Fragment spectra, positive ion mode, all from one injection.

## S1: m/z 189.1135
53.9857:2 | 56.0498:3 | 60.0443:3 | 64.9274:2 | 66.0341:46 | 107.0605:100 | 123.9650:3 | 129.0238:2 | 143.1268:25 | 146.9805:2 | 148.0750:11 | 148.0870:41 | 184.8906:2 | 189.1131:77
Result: Low-mass fragments fit 148.0870 C8H10N3+, 107.0605 C6H7N2+, 66.0341 C4H4N+. No confident formula. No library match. Eluted at 420 s.

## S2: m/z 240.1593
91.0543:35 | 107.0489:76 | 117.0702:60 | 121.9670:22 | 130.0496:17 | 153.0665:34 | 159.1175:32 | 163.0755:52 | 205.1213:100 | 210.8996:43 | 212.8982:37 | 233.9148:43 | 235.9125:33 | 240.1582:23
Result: Low-mass fragments fit 130.0496 C5H8NO3+, 107.0489 C7H7O+, 91.0543 C7H7+. Often a marker: 91.0543 (benzyl or tropylium); isomers are possible. No confident formula. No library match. Eluted at 417 s.

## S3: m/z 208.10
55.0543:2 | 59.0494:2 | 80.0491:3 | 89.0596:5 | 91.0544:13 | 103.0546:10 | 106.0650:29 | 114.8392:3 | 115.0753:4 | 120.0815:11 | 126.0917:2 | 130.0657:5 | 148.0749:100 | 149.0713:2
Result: No confident formula. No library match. Eluted at 405 s.

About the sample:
Organism or sample type: Homo sapiens
MS platform: Q Exactive
Study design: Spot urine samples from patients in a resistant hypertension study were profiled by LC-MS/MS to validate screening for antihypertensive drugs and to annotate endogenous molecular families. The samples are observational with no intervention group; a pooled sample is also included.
Material: urine
Method: pHILIC, Q Exactive, positive mode MS/MS
Extract: chloroform/methanol/water (1:3:1)
Smoking: NonSmoker
Clinical group: resistant hypertension patients
Project: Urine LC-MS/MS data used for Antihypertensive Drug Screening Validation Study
